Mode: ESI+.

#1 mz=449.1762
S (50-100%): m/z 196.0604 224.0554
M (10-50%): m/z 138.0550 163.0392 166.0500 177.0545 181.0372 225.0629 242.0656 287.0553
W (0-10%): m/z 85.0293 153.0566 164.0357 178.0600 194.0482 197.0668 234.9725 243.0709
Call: Ion C18H29N2O11+, likely [M+NH4]+ of C18H25NO11; structure open. This scan alone may not settle the call. Retention time: 123 s.
Peaks: 287.0553 = C15H11O6+ (loss of C3H18N2O5); 242.0656 = C10H12NO6+; 225.0629 = C10H11NO5+•; 224.0554 = C10H10NO5+; 196.0604 = C9H10NO4+; 181.0372 = C8H7NO4+•; 177.0545 = C10H9O3+; 166.0500 = C8H8NO3+; 163.0392 = C9H7O3+; 138.0550 = C7H8NO2+; 85.0293 = C4H5O2+

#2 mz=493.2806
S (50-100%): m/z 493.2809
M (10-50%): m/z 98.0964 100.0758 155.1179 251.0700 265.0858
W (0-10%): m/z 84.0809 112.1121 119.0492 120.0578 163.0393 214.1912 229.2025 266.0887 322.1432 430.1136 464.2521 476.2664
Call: Tentatively O=C1C2c3cc(ccc3OC2c2ccc(O)cc2)C2CC(O)=NCCCN1CCCCNCCCN2 or a related isomer (C28H36N4O4, [M+H]+). Retention time: 124 s.
Peaks: 493.2809 = precursor; 464.2521 = C27H34N3O4+ (loss of CH3N); 322.1432 = C20H20NO3+ (loss of C8H17N3O); 265.0858 = C17H13O3+; 251.0700 = C16H11O3+; 229.2025 = C11H25N4O+; 214.1912 = C11H24N3O+; 163.0393 = C9H7O3+; 155.1179 = C8H15N2O+; 120.0578 = C8H8O+•; 119.0492 = C8H7O+; 112.1121 = C7H14N+; 100.0758 = C5H10NO+; 98.0964 = C6H12N+; 84.0809 = C5H10N+
Chance of each structure for C28H36N4O4 [M+H]+: O=C1C2c3cc(ccc3OC2c2ccc(O)cc2)C2CC(O)=NCCCN1CCCCNCCCN2, p=0.38; O=C1CC2NCCCNCCCCN(CCCN1)C(=O)C=Cc1ccc(O)c(c1)Oc1ccc2cc1, p=0.10; O=C1CC2NCCCNCCCCN(CCCN1)C(=O)C1c3c(cccc32)OC1c1ccc(O)cc1, p=0.05; not listed, p=0.47

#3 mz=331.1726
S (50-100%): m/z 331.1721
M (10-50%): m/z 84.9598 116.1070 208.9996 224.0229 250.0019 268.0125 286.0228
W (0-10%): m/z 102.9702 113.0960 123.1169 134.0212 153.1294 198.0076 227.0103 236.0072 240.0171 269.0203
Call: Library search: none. No formula scored well. Small ions: 123.1169 C9H15+, 116.1070 C6H14NO+. Retention time: 126 s.

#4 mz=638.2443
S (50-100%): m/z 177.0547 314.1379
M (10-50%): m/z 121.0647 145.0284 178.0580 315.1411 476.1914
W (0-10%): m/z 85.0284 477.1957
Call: Best ion formula, uncertain: C30H40NO14+. Retention time: 127 s.
Peaks: 476.1914 = C24H30NO9+ (loss of C6H10O5); 314.1379 = C18H20NO4+; 177.0547 = C10H9O3+; 145.0284 = C9H5O2+; 121.0647 = C8H9O+

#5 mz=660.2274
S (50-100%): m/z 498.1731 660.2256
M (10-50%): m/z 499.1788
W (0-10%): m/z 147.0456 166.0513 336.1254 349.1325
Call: Best ion formula, uncertain: C30H39NNaO14+. Retention time: 127 s.
Peaks: 660.2256 = precursor; 498.1731 = C24H29NNaO9+ (loss of C6H10O5); 336.1254 = C11H23NNaO9+

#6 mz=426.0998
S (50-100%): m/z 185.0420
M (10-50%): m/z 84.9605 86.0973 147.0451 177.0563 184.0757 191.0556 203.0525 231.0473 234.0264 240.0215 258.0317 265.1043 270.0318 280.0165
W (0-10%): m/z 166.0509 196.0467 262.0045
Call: Ion C16H21NNaO11+, likely [M+Na]+ of C16H21NO11; structure open. Likely class: Organooxygen compounds. This scan alone may not settle the call. Retention time: 127 s.
Peaks: 265.1043 = C12H18NaO5+ (loss of C4H3NO6); 231.0473 = C7H12NaO7+ (loss of C9H9NO4); 203.0525 = C6H12NaO6+; 191.0556 = C7H11O6+; 185.0420 = C6H10NaO5+; 184.0757 = C12H10NO+; 86.0973 = C5H12N+
Chance of each structure for C16H21NO11 [M+Na]+: COc1ccc2c(c1OC)OC(OC1OC(CO)C(O)C(O)C1O)C(=O)N2O, p=0.42; COc1ccc2c(c1)OC(O)(C1(O)C(O)OC(CO)C(O)C1O)C(=O)N2OC, p=0.04; COc1cc2c(cc1OC)N(O)C(=O)C(OC1OC(CO)C(O)C(O)C1O)O2 (in silico), p=0.03; COc1c(CO)ccc2c1OC(OC1OC(CO)C(O)C(O)C1O)C(=O)N2O, p=0.03; not listed, p=0.48

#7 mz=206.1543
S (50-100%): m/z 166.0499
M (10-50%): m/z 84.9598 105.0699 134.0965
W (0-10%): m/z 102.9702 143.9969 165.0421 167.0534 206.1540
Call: Best ion formula, uncertain: C13H20NO+. Much of the strong signal is not assigned to this ion. Retention time: 127 s.

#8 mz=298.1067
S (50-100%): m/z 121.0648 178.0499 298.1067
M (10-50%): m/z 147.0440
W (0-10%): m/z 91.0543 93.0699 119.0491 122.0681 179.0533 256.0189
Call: Ion C17H16NO4+, likely [M+H]+ of C17H15NO4; structure open. Retention time: 128 s.
Peaks: 298.1067 = precursor; 178.0499 = C9H8NO3+ (loss of C8H8O); 147.0440 = C9H7O2+ (loss of C8H9NO2); 121.0648 = C8H9O+ (loss of C9H7NO3); 93.0699 = C7H9+
Chance of each structure for C17H15NO4 [M+H]+: Cc1cc(=O)oc2ccn(CCc3ccc(O)cc3)c(=O)c12, p=0.39; not listed, p=0.61

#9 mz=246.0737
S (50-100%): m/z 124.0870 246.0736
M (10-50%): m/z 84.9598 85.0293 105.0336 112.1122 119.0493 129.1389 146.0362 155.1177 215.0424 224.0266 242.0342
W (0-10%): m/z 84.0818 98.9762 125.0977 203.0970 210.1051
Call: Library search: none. No formula scored well. Retention time: 129 s.

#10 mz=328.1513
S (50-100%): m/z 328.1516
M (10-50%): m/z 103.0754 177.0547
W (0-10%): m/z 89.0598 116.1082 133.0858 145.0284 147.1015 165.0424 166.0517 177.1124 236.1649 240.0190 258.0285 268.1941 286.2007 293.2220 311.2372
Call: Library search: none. No formula scored well. Small ions: 103.0754 C5H11O2+, 89.0598 C4H9O2+. Retention time: 129 s.

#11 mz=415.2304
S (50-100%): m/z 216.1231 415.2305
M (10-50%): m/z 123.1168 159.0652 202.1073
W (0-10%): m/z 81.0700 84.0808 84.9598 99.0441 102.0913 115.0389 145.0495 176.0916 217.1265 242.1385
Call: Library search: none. No formula scored well. Small ions: 123.1168 C9H15+, 115.0389 C5H7O3+, 99.0441 C5H7O2+, 84.0808 C5H10N+, 81.0700 C6H9+. Retention time: 129 s.

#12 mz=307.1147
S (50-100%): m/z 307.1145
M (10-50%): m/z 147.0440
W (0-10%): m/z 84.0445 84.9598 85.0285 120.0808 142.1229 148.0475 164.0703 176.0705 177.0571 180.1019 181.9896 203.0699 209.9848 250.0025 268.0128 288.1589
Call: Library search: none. No formula scored well. Small ions: 120.0808 C8H10N+, 85.0285 C4H5O2+, 84.0445 C4H6NO+. Retention time: 130 s.

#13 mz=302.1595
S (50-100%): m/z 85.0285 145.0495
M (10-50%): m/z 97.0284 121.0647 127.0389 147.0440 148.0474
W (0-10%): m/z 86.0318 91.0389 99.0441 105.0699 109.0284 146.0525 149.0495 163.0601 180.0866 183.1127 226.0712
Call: Likely Phenylethyl 2-Glucoside, OCC1OC(OCCc2ccccc2)C(O)C(O)C1O or a close isomer (C14H20O6, [M+NH4]+). Retention time: 130 s.
Peaks: 163.0601 = C6H11O5+ (loss of C8H13NO); 147.0440 = C9H7O2+ (loss of C5H17NO4); 145.0495 = C6H9O4+ (loss of C8H15NO2); 127.0389 = C6H7O3+ (loss of C8H17NO3); 121.0647 = C8H9O+ (loss of C6H15NO5); 109.0284 = C6H5O2+ (loss of C8H19NO4); 105.0699 = C8H9+ (loss of C6H15NO6); 99.0441 = C5H7O2+; 97.0284 = C5H5O2+; 91.0389 = C3H7O3+; 85.0285 = C4H5O2+
Chance of each structure for C14H20O6 [M+NH4]+: Phenylethyl 2-Glucoside, OCC1OC(OCCc2ccccc2)C(O)C(O)C1O, p=0.87; not listed, p=0.13

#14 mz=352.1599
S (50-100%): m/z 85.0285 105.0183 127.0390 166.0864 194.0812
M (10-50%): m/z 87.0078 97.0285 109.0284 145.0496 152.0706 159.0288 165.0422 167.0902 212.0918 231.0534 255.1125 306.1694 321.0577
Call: The ion is C14H26NO9+. This scan alone may not settle the call. Retention time: 130 s.
Peaks: 166.0864 = C9H12NO2+ (loss of C5H14O7); 165.0422 = C8H7NO3+•; 159.0288 = C6H7O5+ (loss of C8H19NO4); 152.0706 = C8H10NO2+; 145.0496 = C6H9O4+; 127.0390 = C6H7O3+; 109.0284 = C6H5O2+; 105.0183 = C3H5O4+; 97.0285 = C5H5O2+; 87.0078 = C3H3O3+; 85.0285 = C4H5O2+

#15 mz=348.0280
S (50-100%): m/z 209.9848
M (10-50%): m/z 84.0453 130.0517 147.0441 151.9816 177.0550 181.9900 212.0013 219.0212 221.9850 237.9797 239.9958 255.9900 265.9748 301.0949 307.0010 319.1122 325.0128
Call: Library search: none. Ranked ion formulas (unconfirmed): C14H10N3O6S+ (score 0.40, explains 73%). Retention time: 130 s.

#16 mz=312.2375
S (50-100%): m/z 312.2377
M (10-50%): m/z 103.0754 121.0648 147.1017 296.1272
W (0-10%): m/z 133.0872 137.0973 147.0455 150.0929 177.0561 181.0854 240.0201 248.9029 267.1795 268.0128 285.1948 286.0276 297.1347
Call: Best ion formula, uncertain: C14H34NO6+. This spectrum alone may not be enough to confirm it. Retention time: 131 s.
Peaks: 312.2377 = precursor; 267.1795 = C12H27O6+ (loss of C2H7N); 147.1017 = C7H15O3+ (loss of C7H19NO3); 121.0648 = C8H9O+ (loss of C6H25NO5); 103.0754 = C5H11O2+

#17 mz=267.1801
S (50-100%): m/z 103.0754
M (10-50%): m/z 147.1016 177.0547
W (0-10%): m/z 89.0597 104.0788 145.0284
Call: Tentatively 2,5,8,11,14,17-Hexaoxaoctadecane, COCCOCCOCCOCCOCCOC (C12H26O6, [M+H]+). Retention time: 131 s.
Peaks: 147.1016 = C7H15O3+ (loss of C5H12O3); 103.0754 = C5H11O2+ (loss of C7H16O4); 89.0597 = C4H9O2+ (loss of C8H18O4)
Chance of each structure for C12H26O6 [M+H]+: 2,5,8,11,14,17-Hexaoxaoctadecane, COCCOCCOCCOCCOCCOC, p=0.59; not listed, p=0.41

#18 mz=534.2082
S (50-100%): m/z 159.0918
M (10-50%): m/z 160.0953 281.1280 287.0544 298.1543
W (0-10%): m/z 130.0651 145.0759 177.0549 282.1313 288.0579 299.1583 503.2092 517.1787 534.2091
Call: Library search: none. Ranked ion formulas (unconfirmed): C20H33ClN7O8+ (score 0.66, explains 97%); C17H33FN5O13+ (score 0.32, explains 100%). Top candidate: [M+H]+ of C20H32ClN7O8. If C20H33ClN7O8+: assigned ions: 159.0918 C10H11N2+, 145.0759 C9H9N2+, 130.0651 C9H8N+. Retention time: 132 s.

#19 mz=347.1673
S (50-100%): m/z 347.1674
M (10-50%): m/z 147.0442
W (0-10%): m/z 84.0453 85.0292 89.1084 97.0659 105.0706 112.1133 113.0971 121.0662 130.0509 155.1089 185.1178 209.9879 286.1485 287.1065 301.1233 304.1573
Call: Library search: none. No formula scored well. Small ions: 105.0706 C8H9+, 85.0292 C4H5O2+. Retention time: 134 s.

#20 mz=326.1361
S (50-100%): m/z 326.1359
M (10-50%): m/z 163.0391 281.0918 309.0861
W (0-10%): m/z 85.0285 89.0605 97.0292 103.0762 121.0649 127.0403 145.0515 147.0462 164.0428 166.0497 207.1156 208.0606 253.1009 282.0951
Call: The ion is C17H21NNaO4+. Another ion of the same compound would help confirm this. Retention time: 134 s.

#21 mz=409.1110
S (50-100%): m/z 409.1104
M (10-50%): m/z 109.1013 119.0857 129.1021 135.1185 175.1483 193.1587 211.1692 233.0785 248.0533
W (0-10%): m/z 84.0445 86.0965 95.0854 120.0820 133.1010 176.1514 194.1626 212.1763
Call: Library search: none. No formula scored well. Losses from the precursor: C6H8O6 to 233.0785. Small ions: 133.1010 C10H13+, 119.0857 C9H11+, 109.1013 C8H13+, 95.0854 C7H11+, 86.0965 C5H12N+, 84.0445 C4H6NO+. Retention time: 134 s.

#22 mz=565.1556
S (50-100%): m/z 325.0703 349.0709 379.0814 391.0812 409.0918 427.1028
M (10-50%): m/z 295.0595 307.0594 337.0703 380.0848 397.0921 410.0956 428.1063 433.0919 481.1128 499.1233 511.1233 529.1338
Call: The ion is C26H29O14+. Retention time: 135 s.
Peaks: 529.1338 = C26H25O12+ (loss of 2 H2O); 511.1233 = C26H23O11+ (loss of 3 H2O); 499.1233 = C25H23O11+ (loss of CH6O3); 481.1128 = C25H21O10+ (loss of CH8O4); 433.0919 = C24H17O8+ (loss of C2H12O6); 427.1028 = C22H19O9+ (loss of C4H10O5); 397.0921 = C21H17O8+ (loss of C5H12O6); 337.0703 = C19H13O6+; 325.0703 = C18H13O6+; 307.0594 = C18H11O5+; 295.0595 = C17H11O5+

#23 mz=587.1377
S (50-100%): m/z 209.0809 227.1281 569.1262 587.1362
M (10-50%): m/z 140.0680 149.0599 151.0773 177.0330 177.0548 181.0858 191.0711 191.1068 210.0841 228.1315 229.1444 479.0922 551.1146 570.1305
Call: Ion C26H28NaO14+, likely [M+Na]+ of C26H28O14; structure open. Retention time: 135 s.
Peaks: 587.1362 = precursor; 569.1262 = C26H26NaO13+ (loss of H2O); 229.1444 = C12H21O4+; 227.1281 = C12H19O4+; 209.0809 = C11H13O4+; 191.1068 = C12H15O2+; 191.0711 = C11H11O3+; 181.0858 = C10H13O3+; 177.0548 = C10H9O3+; 149.0599 = C9H9O2+

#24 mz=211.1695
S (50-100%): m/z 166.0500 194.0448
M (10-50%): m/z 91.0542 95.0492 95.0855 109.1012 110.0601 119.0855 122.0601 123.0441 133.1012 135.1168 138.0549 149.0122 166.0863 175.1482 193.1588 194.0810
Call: Ion C13H23O2+, likely [M+H]+ of C13H22O2; structure open. Much of the strong signal is not assigned to this ion. Retention time: 136 s.

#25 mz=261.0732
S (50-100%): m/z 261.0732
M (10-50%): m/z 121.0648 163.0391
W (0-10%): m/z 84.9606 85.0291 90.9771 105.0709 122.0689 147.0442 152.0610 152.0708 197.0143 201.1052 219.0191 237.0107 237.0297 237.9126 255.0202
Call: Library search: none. No formula scored well. Small ions: 152.0708 C8H10NO2+, 121.0648 C8H9O+, 85.0291 C4H5O2+. Retention time: 136 s.

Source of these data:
Sample origin: Zea mays with Bacillus subtilis
Mass spectrometer: Q-Exactive
Preparation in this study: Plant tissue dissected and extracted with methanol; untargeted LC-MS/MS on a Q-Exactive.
Extract: methanol
Material: corn plant tissue
Treatment: Bacillus subtilis inoculation
Data set: Corn-Bacillus Interaction V
Keywords: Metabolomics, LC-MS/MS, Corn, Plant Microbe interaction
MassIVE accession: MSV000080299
